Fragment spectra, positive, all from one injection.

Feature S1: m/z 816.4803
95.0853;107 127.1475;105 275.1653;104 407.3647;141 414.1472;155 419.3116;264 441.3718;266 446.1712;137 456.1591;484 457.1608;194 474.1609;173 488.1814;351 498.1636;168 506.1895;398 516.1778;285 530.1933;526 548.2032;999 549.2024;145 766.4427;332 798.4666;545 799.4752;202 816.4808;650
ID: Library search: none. No confident formula. Precursor loses H2O to 798.4666. Low-mass fragments fit 127.1475 C9H19+, 95.0853 C7H11+. Retention time: 926 s.

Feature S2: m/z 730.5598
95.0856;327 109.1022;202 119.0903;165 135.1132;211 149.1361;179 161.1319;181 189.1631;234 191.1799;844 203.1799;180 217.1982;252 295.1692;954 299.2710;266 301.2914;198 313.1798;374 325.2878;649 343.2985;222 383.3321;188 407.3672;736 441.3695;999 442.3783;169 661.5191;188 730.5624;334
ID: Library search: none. No confident formula. Low-mass fragments fit 95.0856 C7H11+. Retention time: 928 s.

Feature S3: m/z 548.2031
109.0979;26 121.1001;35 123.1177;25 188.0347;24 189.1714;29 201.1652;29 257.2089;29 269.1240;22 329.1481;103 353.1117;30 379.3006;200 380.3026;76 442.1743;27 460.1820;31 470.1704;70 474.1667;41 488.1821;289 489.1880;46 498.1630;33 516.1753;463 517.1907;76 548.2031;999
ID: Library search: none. No confident formula. Precursor loses CH4O to 516.1753, C2H4O2 to 488.1821. Retention time: 928 s.

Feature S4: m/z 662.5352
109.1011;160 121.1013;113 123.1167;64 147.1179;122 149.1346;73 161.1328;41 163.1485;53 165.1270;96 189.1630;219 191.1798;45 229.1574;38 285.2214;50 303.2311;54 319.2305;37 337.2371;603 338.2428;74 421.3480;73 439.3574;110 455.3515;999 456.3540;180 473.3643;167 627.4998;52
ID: Ion formula probably C40H72NO6+. Retention time: 931 s.

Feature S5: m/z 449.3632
97.1030;55 125.0618;57 151.0747;319(C9H11O2+) 153.0532;65 163.0755;103(C10H11O2+) 165.0543;33 165.0924;37 171.0672;33 177.0901;36 179.0677;55 191.1035;44 205.1214;54(C13H17O2+) 307.3031;35 385.3441;33 389.3392;51(C26H45O2+ loss of C2H4O2) 403.3546;44 413.3490;80 415.3573;920 416.3568;32 431.3529;999(C28H47O3+ loss of H2O) 432.3551;209 449.3614;670(precursor)
ID: Ion formula probably C28H49O4+. This scan alone may not settle the call. Estimated probability 0.83. Retention time: 936 s.

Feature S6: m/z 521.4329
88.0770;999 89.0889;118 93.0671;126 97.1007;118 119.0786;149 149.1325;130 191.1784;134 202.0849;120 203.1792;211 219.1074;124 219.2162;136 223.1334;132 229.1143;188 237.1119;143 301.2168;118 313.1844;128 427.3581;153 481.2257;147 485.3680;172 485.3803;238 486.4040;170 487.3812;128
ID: Ion formula probably C31H57N2O4+. Another ion of the same compound would help confirm this. Retention time: 941 s.

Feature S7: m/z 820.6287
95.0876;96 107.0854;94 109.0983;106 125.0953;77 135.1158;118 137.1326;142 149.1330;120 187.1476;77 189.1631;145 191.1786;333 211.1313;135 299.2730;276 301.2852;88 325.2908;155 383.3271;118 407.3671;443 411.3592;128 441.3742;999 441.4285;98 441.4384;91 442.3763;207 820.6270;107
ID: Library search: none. No confident formula. Low-mass fragments fit 137.1326 C10H17+, 107.0854 C8H11+. Retention time: 946 s.

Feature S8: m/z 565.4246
85.0654;21 151.1141;25 161.1351;34 173.1308;28 175.1493;51 187.1488;22 189.1629;21 199.1470;27 201.1640;27 217.1554;35 219.1710;29 247.2068;40 379.3028;138 380.3000;25 397.3104;999(C27H41O2+) 398.3123;215 547.4141;22 565.4223;65(precursor)
ID: Ion formula probably C37H57O4+. Another ion of the same compound would help confirm this. Estimated probability 0.74. Retention time: 950 s.

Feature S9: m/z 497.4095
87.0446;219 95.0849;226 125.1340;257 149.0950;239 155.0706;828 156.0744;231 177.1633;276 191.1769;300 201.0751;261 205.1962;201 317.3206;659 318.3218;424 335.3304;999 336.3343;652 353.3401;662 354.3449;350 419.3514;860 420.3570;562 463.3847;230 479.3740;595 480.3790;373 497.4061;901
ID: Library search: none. No confident formula. Low-mass fragments fit 155.0706 C8H11O3+, 95.0849 C7H11+, 87.0446 C4H7O2+. Retention time: 952 s.

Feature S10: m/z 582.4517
95.0841;37 119.0852;36 151.1107;40 159.1151;33 161.1322;62 173.1315;46(C13H17+) 175.1494;55 177.1302;41 185.1326;35 187.1492;55 191.1440;37 201.1650;49 203.1448;56 229.1954;37 247.2078;39 361.2880;44(C27H37+) 379.2989;489(C27H39O+) 380.3025;91 397.3095;999(C27H41O2+) 398.3123;146 547.4252;50 565.4226;44(C37H57O4+ loss of NH3)
ID: Ion formula probably C37H60NO4+. Estimated probability 0.80. Retention time: 953 s.

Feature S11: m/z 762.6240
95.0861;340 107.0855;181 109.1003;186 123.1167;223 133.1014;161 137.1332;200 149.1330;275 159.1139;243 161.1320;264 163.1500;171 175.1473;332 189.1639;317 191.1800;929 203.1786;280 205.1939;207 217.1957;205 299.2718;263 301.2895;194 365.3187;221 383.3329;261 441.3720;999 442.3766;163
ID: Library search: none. No confident formula. Low-mass fragments fit 137.1332 C10H17+, 109.1003 C8H13+, 107.0855 C8H11+, 95.0861 C7H11+. Retention time: 955 s.

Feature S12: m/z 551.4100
95.0857;73(C7H11+) 197.1326;59(C15H17+) 207.1165;56(C16H15+) 211.1115;70(C15H15O+) 225.1260;97 229.0859;257(C14H13O3+) 235.1115;62(C17H15O+) 237.1271;59(C17H17O+) 239.1076;80(C16H15O2+) 239.2378;157(C16H31O+) 249.1631;81(C19H21+) 253.1225;144(C17H17O2+) 265.1575;92(C19H21O+) 267.1750;405(C19H23O+) 277.1593;188(C20H21O+) 285.1845;57(C19H25O2+) 295.1696;930(C20H23O2+) 296.1733;116 313.1799;999(C20H25O3+) 314.1824;105 533.4009;74(C36H53O3+ loss of H2O) 551.4110;234(precursor)
ID: Ion formula probably C36H55O4+. Estimated probability 0.84. Retention time: 957 s.

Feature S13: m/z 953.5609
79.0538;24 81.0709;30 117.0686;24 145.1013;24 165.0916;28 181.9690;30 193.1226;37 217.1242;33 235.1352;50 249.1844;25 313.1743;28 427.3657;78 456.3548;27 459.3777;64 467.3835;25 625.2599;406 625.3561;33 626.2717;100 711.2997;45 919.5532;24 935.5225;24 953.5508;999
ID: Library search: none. No confident formula. Low-mass fragments fit 165.0916 C10H13O2+, 145.1013 C11H13+, 79.0538 C6H7+. Retention time: 958 s.

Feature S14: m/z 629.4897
81.0730;373 95.0860;663(C7H11+) 109.1043;801 119.0826;416 121.1033;524 123.1153;426 137.1337;359 145.1041;340 147.1145;325 159.1169;493(C12H15+) 161.1317;611 191.1100;453 191.1756;585(C9H23N2O2+) 203.1801;708(C15H23+) 215.1725;333 313.1809;999(C20H25O3+) 407.3624;321(C25H47N2O2+) 421.3395;373 423.3593;755(C25H47N2O3+) 425.3799;566(C30H49O+) 439.3572;712(C30H47O2+) 441.3763;369
ID: Ion formula probably C38H65N2O5+. Estimated probability 0.75. Retention time: 968 s.

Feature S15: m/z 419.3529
141.0535;30 149.0235;185 150.0253;12 153.0550;520(C8H9O3+) 154.0575;35 283.2617;15 419.3524;999(precursor)
ID: Ion C27H47O3+, likely [M+H]+ of C27H46O3; structure open. Estimated probability 0.88. Retention time: 972 s.
Chance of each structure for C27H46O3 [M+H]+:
- CCCCCCCCCCCCCCCCCCCCC1=CC(=O)C=C(OC)C1=O (in silico), p=8%
- COc1c(O)cc(O)cc1CCC(C)CCCC(C)CCCC(C)CCC=C(C)C, p=4%
- other, p=88%

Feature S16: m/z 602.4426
121.0638;103(C8H9O+) 149.0590;120(C9H9O2+) 161.0972;193 189.0913;160(C12H13O2+) 213.0940;88 215.1062;269(C14H15O2+) 227.1068;174(C15H15O2+) 241.1219;94(C16H17O2+) 243.1011;193(C15H15O3+) 245.1174;97(C15H17O3+) 251.1069;146(C17H15O2+) 255.1016;114(C16H15O3+) 255.1723;103 265.1604;279 269.1176;154(C17H17O3+) 281.1516;187 283.1691;535(C19H23O2+) 293.1527;346(C20H21O2+) 301.1797;684(C19H25O3+) 311.1640;999(C20H23O3+) 312.1691;88 329.1734;322(C20H25O4+)
ID: Ion formula probably C36H60NO6+. Estimated probability 0.81. Retention time: 973 s.

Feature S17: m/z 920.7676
95.0851;29 109.1003;24 167.1063;21 177.0922;25 191.1808;24 205.1946;141(C15H25+) 223.1692;56(C14H23O2+) 237.1846;30 245.2264;23 249.1844;36 299.2711;35 313.2870;22 371.2961;42(C25H39O2+) 441.3733;999(C30H49O2+) 442.3759;167 445.3672;63(C29H49O3+) 458.3971;38 463.3786;357(C29H51O4+) 464.3836;59
ID: Ion formula probably C59H102NO6+. Estimated probability 0.56. Retention time: 974 s.

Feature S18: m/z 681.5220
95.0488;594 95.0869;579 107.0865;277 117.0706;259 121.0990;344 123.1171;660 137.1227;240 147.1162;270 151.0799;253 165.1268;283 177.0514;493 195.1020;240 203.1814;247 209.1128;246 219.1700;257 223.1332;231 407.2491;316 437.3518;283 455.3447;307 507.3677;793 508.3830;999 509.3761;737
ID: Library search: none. No confident formula. Low-mass fragments fit 117.0706 C9H9+. Retention time: 978 s.

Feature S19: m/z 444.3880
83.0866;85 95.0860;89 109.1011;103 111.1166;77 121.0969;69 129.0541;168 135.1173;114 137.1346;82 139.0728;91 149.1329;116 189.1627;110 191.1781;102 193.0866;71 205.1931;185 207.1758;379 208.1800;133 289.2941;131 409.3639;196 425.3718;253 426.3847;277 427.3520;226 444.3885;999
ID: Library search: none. No confident formula. Low-mass fragments fit 111.1166 C8H15+, 109.1011 C8H13+, 95.0860 C7H11+. Retention time: 981 s.

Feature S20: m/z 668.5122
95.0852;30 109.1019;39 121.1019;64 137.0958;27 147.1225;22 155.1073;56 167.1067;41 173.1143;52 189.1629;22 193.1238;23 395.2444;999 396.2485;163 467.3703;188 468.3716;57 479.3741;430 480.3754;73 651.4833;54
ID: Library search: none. No confident formula. Low-mass fragments fit 155.1073 C9H15O2+. Retention time: 982 s.

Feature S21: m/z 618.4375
123.0804;309(C8H11O+) 135.1179;240 151.0764;353 159.0814;270(C11H11O+) 161.1322;256 187.1114;246(C13H15O+) 197.0972;221 211.1115;332(C15H15O+) 211.1506;273 215.1074;222(C14H15O2+) 229.1579;230(C16H21O+) 239.1432;543(C17H19O+) 243.1015;230(C15H15O3+) 253.1586;254(C18H21O+) 257.1532;999(C17H21O2+) 269.1153;320 269.2272;537(C20H29+) 281.1530;381(C19H21O2+) 287.2354;881(C20H31O+) 299.1653;805(C19H23O3+) 327.1574;500(C20H23O4+) 345.1700;915(C20H25O5+)
ID: Ion formula probably C36H60NO7+. Estimated probability 0.63. Retention time: 982 s.
Chance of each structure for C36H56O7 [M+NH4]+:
- C=C1C(=O)C23CC1CCC2C12COC(OC(=O)CCCCCCCCCCCCCCC)C1C(C)(C)C(O)CC2OC3=O, p=20%
- other, p=80%

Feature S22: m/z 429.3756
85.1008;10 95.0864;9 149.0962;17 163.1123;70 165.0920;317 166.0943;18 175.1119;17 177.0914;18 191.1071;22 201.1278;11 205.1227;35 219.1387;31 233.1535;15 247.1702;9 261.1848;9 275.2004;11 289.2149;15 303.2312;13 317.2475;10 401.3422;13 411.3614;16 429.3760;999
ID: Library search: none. No confident formula. Low-mass fragments fit 163.1123 C11H15O+, 149.0962 C10H13O+. Retention time: 989 s.

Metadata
Source given for the study: eudicotyledons
Instrument: Maxis II q-TOF
Study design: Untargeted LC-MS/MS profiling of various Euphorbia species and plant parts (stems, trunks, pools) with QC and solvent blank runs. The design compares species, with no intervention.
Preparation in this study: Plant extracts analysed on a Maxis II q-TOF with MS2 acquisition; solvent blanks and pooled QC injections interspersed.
Study: Various plant parts
Accession: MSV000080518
